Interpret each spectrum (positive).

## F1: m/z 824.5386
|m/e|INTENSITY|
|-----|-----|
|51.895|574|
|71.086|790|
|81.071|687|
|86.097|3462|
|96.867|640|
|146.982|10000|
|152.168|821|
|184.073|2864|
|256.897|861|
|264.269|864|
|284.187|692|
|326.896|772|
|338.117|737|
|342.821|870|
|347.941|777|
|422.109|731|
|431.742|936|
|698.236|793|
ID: No annotation. RT = 393 s

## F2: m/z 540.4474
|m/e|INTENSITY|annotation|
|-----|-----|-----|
|89.060|10000||
|90.064|546||
|133.086|6235||
|134.089|449||
|177.112|989||
|327.201|2605|C14H31O8+|
|328.205|413||
ID: [M+NH4]+ of C28H58O8; a weak lead is CCCCCCCCCCCCCCOCCOCCOCCOCCOCCOCCOCCO or something close to it. Confidence 0.60. RT = 393 s.
Possible structures for C28H58O8 [M+NH4]+ (probability): CCCCCCCCCCCCCCOCCOCCOCCOCCOCCOCCOCCO, p=0.60; other, p=0.40

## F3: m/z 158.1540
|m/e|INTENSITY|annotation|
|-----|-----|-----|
|55.935|826||
|57.071|806|C4H9+ (C5H11NO lost)|
|59.048|501||
|63.974|468||
|70.066|1913|C4H8N+ (C5H12O lost)|
|72.081|6968|C4H10N+ (C5H10O lost)|
|73.085|536||
|90.977|10000||
|95.086|1542|C7H11+ (C2H9NO lost)|
|98.097|3684|C6H12N+ (C3H8O lost)|
|100.112|479|C6H14N+ (C3H6O lost)|
|102.092|2352|C5H12NO+ (C4H8 lost)|
|102.914|421||
|113.964|798||
|114.092|1086|C6H12NO+ (C3H8 lost)|
|117.960|1127||
|128.951|908||
|131.974|620||
|135.945|753||
|141.091|448||
|141.139|1583||
|146.961|487||
|158.154|8813|precursor|
ID: Likely formula C9H19NO ([M+H]+, ion C9H20NO+). This scan alone may not settle the call. Confidence 0.84. RT = 394 s.
Possible structures for C9H19NO [M+H]+ (probability): N-(2-methylpropyl)pentanamide, CCCCC(=O)NCC(C)C, p=0.09; 3-methyl-N-(2-methylpropyl)butanamide, CC(C)CNC(=O)CC(C)C, p=0.07; N,N-dibutylformamide, CCCCN(C=O)CCCC, p=0.03; other, p=0.81

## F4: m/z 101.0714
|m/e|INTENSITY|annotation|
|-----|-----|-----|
|59.061|10000|C2H7N2+ (C2H2O lost)|
|60.045|4919|C2H6NO+ (C2H3N lost)|
|74.097|789||
|101.071|556|precursor|
ID: Best ion formula, uncertain: C4H9N2O+. Confidence 0.88. RT = 396 s

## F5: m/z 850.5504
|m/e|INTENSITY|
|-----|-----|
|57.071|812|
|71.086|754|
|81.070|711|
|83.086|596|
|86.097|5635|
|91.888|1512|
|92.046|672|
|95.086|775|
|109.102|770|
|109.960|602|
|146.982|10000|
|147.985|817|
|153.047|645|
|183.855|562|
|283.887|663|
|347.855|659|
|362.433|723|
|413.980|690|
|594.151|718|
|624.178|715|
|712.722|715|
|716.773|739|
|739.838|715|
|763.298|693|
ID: No confident match or formula. RT = 397 s

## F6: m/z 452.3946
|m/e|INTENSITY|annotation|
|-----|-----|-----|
|89.060|10000||
|90.064|423||
|133.086|6924||
|134.089|429||
|151.096|585|C6H15O4+|
|177.112|661||
|195.123|451|C8H19O5+|
|239.149|6709|C10H23O6+|
|240.152|709||
ID: [M+NH4]+ of C24H50O6; probably CCCCCCCCCCCCCCOCCOCCOCCOCCOCCO or a near isomer. Likely class: Organooxygen compounds. Confidence 0.75. RT = 397 s.
Possible structures for C24H50O6 [M+NH4]+ (probability): CCCCCCCCCCCCCCOCCOCCOCCOCCOCCO, p=0.75; other, p=0.25

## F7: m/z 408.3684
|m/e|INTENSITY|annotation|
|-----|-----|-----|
|89.060|9214||
|90.064|420||
|107.071|677|C4H11O3+|
|133.086|4285||
|151.097|750|C6H15O4+|
|177.112|925||
|195.123|10000|C8H19O5+|
|196.126|917||
ID: [M+NH4]+ of C22H46O5; a weak lead is 2-[2-[2-(2-tetradecoxyethoxy)ethoxy]ethoxy]ethanol, CCCCCCCCCCCCCCOCCOCCOCCOCCO or something close to it. Confidence 0.64. RT = 398 s.
Possible structures for C22H46O5 [M+NH4]+ (probability): 2-[2-[2-(2-tetradecoxyethoxy)ethoxy]ethoxy]ethanol, CCCCCCCCCCCCCCOCCOCCOCCOCCO, p=0.64; other, p=0.36

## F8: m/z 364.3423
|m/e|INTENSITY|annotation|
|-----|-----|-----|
|89.060|8091||
|90.064|445||
|133.086|1443||
|151.097|10000|C6H15O4+|
|152.100|721||
ID: [M+NH4]+ of C20H42O4; a weak lead is 2-[2-(2-tetradecoxyethoxy)ethoxy]ethanol, CCCCCCCCCCCCCCOCCOCCOCCO or something close to it. Likely class: Organooxygen compounds. Confidence 0.59. RT = 399 s.
Possible structures for C20H42O4 [M+NH4]+ (probability): 2-[2-(2-tetradecoxyethoxy)ethoxy]ethanol, CCCCCCCCCCCCCCOCCOCCOCCO, p=0.59; other, p=0.41

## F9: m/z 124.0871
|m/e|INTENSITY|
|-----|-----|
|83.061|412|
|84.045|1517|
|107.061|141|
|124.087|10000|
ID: Composition C6H10N3+; not identified further. RT = 401 s

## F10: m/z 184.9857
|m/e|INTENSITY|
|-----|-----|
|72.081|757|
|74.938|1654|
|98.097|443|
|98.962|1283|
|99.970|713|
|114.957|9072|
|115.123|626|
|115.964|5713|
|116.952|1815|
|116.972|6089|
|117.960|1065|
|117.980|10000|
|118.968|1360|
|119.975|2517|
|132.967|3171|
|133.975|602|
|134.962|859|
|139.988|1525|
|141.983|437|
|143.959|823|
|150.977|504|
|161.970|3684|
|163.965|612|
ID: Likely inorganic or metal-containing ion. This scan alone may not settle the call. Confidence 0.78. RT = 402 s

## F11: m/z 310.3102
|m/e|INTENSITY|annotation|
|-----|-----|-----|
|57.071|1566|C4H9+|
|60.045|415|C2H6NO+|
|69.071|975|C5H9+|
|71.086|793|C5H11+|
|83.086|1299|C6H11+|
|85.102|437|C6H13+|
|88.077|420|C4H10NO+|
|90.977|3264||
|97.102|1300|C7H13+|
|107.967|973||
|111.117|817|C8H15+ (C12H25NO lost)|
|130.935|468||
|143.814|506||
|184.889|802||
|216.118|453||
|270.279|10000|C17H36NO+ (C3H4 lost)|
|271.283|1014||
|310.310|2681|precursor|
ID: Best ion formula, uncertain: C20H40NO+. Confidence 0.70. RT = 403 s

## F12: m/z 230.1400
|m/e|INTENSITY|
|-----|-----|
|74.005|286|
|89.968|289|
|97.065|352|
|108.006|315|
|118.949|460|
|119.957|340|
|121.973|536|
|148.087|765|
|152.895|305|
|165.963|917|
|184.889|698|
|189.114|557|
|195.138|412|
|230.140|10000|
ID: Best ion formula, uncertain: C12H16N5+. This scan alone may not settle the call. RT = 405 s

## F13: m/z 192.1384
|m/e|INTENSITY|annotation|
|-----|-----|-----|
|58.066|533|C3H8N+ (C9H10O lost)|
|59.050|457|C3H7O+ (C9H11N lost)|
|70.888|434||
|72.105|488||
|80.896|456||
|100.076|512|C5H10NO+ (C7H8 lost)|
|111.974|439||
|119.049|10000|C8H7O+ (C4H11N lost)|
|120.053|722||
|128.020|1533||
|135.044|1769||
|192.139|7637|precursor|
ID: Composition C12H18NO+; not identified further. Likely class: Benzene and substituted derivatives. This scan alone may not settle the call. Confidence 0.98. RT = 407 s

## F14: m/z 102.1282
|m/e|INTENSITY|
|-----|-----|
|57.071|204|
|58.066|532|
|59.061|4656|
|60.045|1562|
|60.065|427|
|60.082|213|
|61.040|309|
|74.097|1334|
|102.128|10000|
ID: Composition C6H16N+; not identified further. RT = 410 s

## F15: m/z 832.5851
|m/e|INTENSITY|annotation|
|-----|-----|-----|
|86.097|2094|C5H12N+|
|125.000|584|C2H6O4P+|
|146.982|1865||
|184.073|10000|C5H15NO4P+|
|185.077|444||
|351.782|422||
|532.591|434||
ID: Tentatively the lipid PC 40:7 (C48H82NO8P, [M+H]+). This scan alone may not settle the call. Confidence 0.69. RT = 418 s

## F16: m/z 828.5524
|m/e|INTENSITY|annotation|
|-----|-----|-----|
|50.951|453||
|86.097|3701|C5H12N+|
|95.086|731|C7H11+|
|117.894|602||
|136.939|733||
|146.982|3030||
|151.156|602||
|184.073|10000|C5H15NO4P+|
|185.077|1133||
|258.883|760||
|264.268|1252|C18H34N+|
|392.966|632||
|410.505|617||
|512.003|621||
|528.896|700||
|537.683|720||
|615.498|664||
|679.983|618||
|735.354|680||
|813.364|707||
ID: Probably PC 40:8;O, C48H80NO9P, as [M+H-H2O]+. Confidence 0.80. RT = 418 s

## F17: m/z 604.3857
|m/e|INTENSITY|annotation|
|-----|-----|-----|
|50.061|448||
|51.919|494||
|81.027|701||
|85.012|643||
|87.045|4124|C4H7O2+|
|121.065|1285|C8H9O+|
|142.899|726||
|158.110|759||
|163.076|759|C10H11O2+|
|177.127|10000|C12H17O+ (piece *Cc1cc(C)c(O)c(C(C)(C)C)c1)|
|178.131|1522||
|199.185|813||
|207.102|4443|C12H15O3+|
|219.138|859|C14H19O2+ (piece *C(=O)CCc1cc(C)c(O)c(C(C)(C)C)c1)|
|263.164|5522|C16H23O3+ (piece *CCOC(=O)CCc1cc(C)c(O)c(C(C)(C)C)c1)|
|264.168|862||
|267.173|808||
|274.919|728||
|345.706|679||
|370.832|695||
|426.329|828||
|494.015|739||
|529.430|769||
ID: Likely Cc1cc(CCC(=O)OCCOCCOCCOC(=O)CCc2cc(C)c(O)c(C(C)(C)C)c2)cc(C(C)(C)C)c1O (C34H50O8, [M+NH4]+). Confidence 0.83. RT = 419 s.
Possible structures for C34H50O8 [M+NH4]+ (probability): Cc1cc(CCC(=O)OCCOCCOCCOC(=O)CCc2cc(C)c(O)c(C(C)(C)C)c2)cc(C(C)(C)C)c1O, p=0.83; other, p=0.17

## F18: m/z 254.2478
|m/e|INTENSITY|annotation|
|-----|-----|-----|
|51.989|539||
|55.055|1364|C4H7+ (C12H25NO lost)|
|57.071|1241|C4H9+ (C12H23NO lost)|
|60.045|1581|C2H6NO+ (C14H26 lost)|
|67.055|569|C5H7+ (C11H25NO lost)|
|69.071|2417|C5H9+ (C11H23NO lost)|
|71.086|586|C5H11+ (C11H21NO lost)|
|81.070|739|C6H9+ (C10H23NO lost)|
|83.086|3066|C6H11+ (C10H21NO lost)|
|85.102|710|C6H13+ (C10H19NO lost)|
|87.922|541||
|89.060|500||
|97.102|1848|C7H13+ (C9H19NO lost)|
|107.086|569|C8H11+ (C8H21NO lost)|
|111.023|452||
|111.117|1008|C8H15+ (C8H17NO lost)|
|125.132|628|C9H17+ (C7H15NO lost)|
|146.929|481||
|185.889|614||
|212.237|3206|C14H30N+ (C2H2O lost)|
|254.248|10000|precursor|
ID: Likely formula C16H31NO ([M+H]+, ion C16H32NO+). Confidence 0.79. RT = 420 s

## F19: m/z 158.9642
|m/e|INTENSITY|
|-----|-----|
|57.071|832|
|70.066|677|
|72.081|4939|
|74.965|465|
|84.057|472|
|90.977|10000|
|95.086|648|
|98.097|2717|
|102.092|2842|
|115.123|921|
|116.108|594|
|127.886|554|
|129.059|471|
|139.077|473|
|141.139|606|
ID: Likely inorganic or metal-containing ion. This scan alone may not settle the call. Confidence 0.78. RT = 422 s

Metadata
Acquired on: Q Exactive
Study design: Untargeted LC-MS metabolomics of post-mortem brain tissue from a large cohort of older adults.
Run details: run type: blank
Dataset: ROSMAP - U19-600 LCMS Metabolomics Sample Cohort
